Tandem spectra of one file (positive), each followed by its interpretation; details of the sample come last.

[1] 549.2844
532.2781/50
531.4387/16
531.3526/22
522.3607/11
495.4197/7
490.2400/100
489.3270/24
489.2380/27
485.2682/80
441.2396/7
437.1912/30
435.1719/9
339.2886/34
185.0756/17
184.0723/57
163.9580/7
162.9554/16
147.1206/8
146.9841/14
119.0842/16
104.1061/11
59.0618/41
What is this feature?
Precursor loses CH2O2 + H2O to 485.2682. By mass alone: 104.1061 C5H14NO+. No formula scored well. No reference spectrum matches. Retention 113 s.

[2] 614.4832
614.4838/100 C31H68NO10+ precursor
597.4581/4 C31H65O10+ (loss of NH3)
415.2547/41 C18H39O10+
371.2274/2 C16H35O9+
327.2017/2 C14H31O8+
309.1901/1
265.1632/2
221.1373/2 C10H21O5+
177.1113/7 C8H17O4+
133.0853/12 C6H13O3+
89.0602/5 C4H9O2+
Annotation?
Likely formula C31H64O10 ([M+NH4]+, ion C31H68NO10+). Confidence 0.85. Retention 113 s.
Chance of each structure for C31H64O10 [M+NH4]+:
0.05 CCCCCCCCCCCCCOCCOCCOCCOCCOCCOCCOCCOCCOCCO
0.05 CCCCCCCC(CCCCC)OCCOCCOCCOCCOCCOCCOCCOCCOCCO
0.03 CCCCCCCCCCCC(C)OCCOCCOCCOCCOCCOCCOCCOCCOCCO (in silico)
0.87 none of these

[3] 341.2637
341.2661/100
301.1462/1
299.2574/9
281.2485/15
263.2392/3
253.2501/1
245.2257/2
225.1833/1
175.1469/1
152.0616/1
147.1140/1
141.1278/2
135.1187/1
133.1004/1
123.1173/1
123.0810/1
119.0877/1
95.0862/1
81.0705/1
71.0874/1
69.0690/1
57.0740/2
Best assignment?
By mass alone: 141.1278 C9H17O+, 133.1004 C10H13+, 123.1173 C9H15+, 123.0810 C8H11O+, 95.0862 C7H11+, 81.0705 C6H9+, 69.0690 C5H9+. No formula scored well. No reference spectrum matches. Retention 114 s.

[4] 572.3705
572.3716/100 C30H55NO7P+ precursor
570.6203/1
555.4374/5
554.4235/1
554.3599/6 C30H53NO6P+ (loss of H2O)
513.2881/2
513.2604/1
512.2747/1
373.2342/14 C16H38O7P+
372.2316/11 C19H35NO4P+
371.2267/6
328.2056/1
221.1373/1
184.0733/17 C5H15NO4P+
179.1169/1
178.1156/1
177.1113/2
135.0915/1
134.0895/2
133.0861/6
104.1068/4 C5H14NO+
89.0605/3
What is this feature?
Likely formula C30H54NO7P ([M+H]+, ion C30H55NO7P+). Confidence 0.81. Retention 116 s.

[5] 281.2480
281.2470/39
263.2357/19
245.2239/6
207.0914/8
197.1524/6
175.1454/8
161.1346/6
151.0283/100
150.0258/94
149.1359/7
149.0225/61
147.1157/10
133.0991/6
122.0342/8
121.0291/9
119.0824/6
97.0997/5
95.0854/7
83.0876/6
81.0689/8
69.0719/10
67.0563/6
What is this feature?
Ion formula C18H33O2+; adduct and structure open. A better scan would help confirm this. Some main peaks are unassigned, so the spectrum may be mixed. Retention 117 s.

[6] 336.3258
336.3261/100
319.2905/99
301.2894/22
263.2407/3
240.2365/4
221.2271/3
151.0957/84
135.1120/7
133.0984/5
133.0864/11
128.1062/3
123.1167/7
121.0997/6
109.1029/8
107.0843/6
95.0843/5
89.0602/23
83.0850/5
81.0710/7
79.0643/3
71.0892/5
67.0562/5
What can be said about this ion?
Tentative composition C22H42NO+. Some main peaks are unassigned, so the spectrum may be mixed. Retention 117 s.

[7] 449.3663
449.3617/100 C28H49O4+ precursor
431.3514/35 C28H47O3+ (loss of H2O)
413.3402/32 C28H45O2+ (loss of 2 H2O)
403.3568/21 C27H47O2+ (loss of CH2O2)
395.3303/8 C28H43O+ (loss of 3 H2O)
390.2760/7
389.3416/16 C26H45O2+ (loss of C2H4O2)
387.3263/2 C26H43O2+ (loss of C2H6O2)
333.2787/3 C22H37O2+
329.2459/2
319.2684/4
319.2244/3 C20H31O3+
313.2528/3
291.2349/3
279.2335/5
245.2277/2 C18H29+
233.2294/2
177.1642/2 C13H21+
149.1300/2
145.0989/2
135.1172/3 C10H15+
121.0640/2 C8H9O+
Which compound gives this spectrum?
Tentative composition C28H49O4+. A better scan would help confirm this. Confidence 0.90. Retention 117 s.
Chance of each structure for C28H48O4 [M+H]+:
0.10 Typhasterol, CC(C)C(C)C(O)C(O)C(C)C1CCC2C3CC(=O)C4CC(O)CCC4(C)C3CCC12C
0.06 C=C(CCC(C)C1CCC2C3CC(O)C4(O)CC(O)CCC4(CO)C3CCC12C)C(C)C
0.05 CC(C)CCCC(C)C1CCC2C(CC(=O)O)C(C3(C)CCC(O)CC3=O)CCC2(C)C1
0.79 none of these

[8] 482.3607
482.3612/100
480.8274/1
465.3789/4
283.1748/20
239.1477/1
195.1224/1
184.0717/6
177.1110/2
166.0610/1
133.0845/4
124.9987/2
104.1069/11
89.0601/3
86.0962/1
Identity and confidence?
Tentative composition C24H53NO6P+. Retention 117 s.

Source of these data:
Source: Homo sapiens
Preparation in this study: Serum lipid extraction.
Run details: method: LC-QTOF positive mode; material: serum; clinical group: secondary progressive multiple sclerosis
Study: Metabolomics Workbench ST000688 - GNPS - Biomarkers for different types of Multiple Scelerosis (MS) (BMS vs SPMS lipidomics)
